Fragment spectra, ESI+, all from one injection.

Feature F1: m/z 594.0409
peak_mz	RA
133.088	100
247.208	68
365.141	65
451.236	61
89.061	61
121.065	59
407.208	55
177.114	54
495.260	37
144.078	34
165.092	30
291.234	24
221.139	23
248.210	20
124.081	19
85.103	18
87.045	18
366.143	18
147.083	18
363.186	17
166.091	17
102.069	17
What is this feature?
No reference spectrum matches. No confident formula. Small ions: 89.061 C4H9O2+, 87.045 C4H7O2+, 85.103 C6H13+. Eluted at 6.8 min.

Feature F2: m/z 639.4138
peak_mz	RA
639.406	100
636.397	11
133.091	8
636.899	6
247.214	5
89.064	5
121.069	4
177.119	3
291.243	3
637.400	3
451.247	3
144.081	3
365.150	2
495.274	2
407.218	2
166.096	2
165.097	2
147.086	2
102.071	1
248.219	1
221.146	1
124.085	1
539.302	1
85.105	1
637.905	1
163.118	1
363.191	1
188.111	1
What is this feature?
Best ion formula, uncertain: C33H60NaO10+. This scan alone may not settle the call. Eluted at 6.9 min.

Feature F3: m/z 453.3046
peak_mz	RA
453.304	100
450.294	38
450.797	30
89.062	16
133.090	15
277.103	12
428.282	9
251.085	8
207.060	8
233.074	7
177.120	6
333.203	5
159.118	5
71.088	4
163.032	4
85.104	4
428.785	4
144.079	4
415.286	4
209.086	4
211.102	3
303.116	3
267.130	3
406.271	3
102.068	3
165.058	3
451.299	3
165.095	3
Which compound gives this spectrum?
Best ion formula, uncertain: C22H45O9+. The call may need more than this one scan. Much of the strong signal is not assigned to this ion. Eluted at 7.3 min.

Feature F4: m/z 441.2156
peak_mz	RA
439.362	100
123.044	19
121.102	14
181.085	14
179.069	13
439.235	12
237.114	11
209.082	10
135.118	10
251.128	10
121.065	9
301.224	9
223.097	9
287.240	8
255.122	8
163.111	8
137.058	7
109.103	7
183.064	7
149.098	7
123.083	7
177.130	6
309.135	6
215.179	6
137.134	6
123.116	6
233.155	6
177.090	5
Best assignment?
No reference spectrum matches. No confident formula. Small ions: 137.134 C10H17+, 135.118 C10H15+, 121.102 C9H13+. Eluted at 9.0 min.

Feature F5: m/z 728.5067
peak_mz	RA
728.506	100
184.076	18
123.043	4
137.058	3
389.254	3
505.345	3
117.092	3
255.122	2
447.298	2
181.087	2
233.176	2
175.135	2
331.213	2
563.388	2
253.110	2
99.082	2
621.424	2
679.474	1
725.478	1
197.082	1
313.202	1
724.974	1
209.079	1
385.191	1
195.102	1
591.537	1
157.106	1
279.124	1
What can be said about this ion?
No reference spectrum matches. Tentative formulas, best first: C43H70NO8+ 0.14. Small ions: 99.082 C6H11O+. Eluted at 9.1 min.

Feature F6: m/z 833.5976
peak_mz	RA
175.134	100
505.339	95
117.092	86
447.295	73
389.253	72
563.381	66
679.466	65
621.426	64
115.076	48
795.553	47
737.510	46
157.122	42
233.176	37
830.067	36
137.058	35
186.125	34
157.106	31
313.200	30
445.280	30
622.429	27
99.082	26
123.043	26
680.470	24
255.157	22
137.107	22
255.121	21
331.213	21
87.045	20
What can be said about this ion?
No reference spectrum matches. No confident formula. Small ions: 99.082 C6H11O+, 87.045 C4H7O2+. Eluted at 9.9 min.

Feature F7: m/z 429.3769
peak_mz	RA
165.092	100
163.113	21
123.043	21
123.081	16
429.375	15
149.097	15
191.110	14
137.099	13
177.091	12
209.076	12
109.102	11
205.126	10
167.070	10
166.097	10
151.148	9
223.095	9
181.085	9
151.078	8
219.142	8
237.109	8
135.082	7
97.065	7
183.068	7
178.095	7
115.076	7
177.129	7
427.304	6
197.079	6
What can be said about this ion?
The ion is C29H49O2+. This scan alone may not settle the call. Estimated probability 0.92. Eluted at 10.1 min.
Peak assignments: 97.065 C6H9O+ | 109.102 C8H13+ | 115.076 C6H11O2+ | 123.043 C7H7O2+ | 123.081 C8H11O+ | 135.082 C9H11O+ | 149.097 C10H13O+ | 151.148 C11H19+ | 163.113 C11H15O+ | 165.092 C10H13O2+ | 177.091 C11H13O2+ | 177.129 C12H17O+ | 429.375 precursor
Structure candidates for C29H48O2 [M+H]+, most likely first: 0.30 C=C(C)CCCC(C)CCCC(C)CCCC1(C)CCc2c(C)c(O)c(C)c(C)c2O1 | 0.03 C=C(C)C(CCC(C)CCCC(C)C)CCC1(C)CCc2c(C)c(O)c(C)c(C)c2O1 | 0.67 not listed

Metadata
Source: Homo sapiens
MS platform: maXis
Preparation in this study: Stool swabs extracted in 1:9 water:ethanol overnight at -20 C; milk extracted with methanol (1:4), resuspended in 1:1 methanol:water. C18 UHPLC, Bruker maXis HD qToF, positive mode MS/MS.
Material: infant stool
Clinical group: preterm infant
Method: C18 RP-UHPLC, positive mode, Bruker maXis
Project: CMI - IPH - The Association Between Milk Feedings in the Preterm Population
Tags: human, preterm infant, breastmilk, fecal, IPH
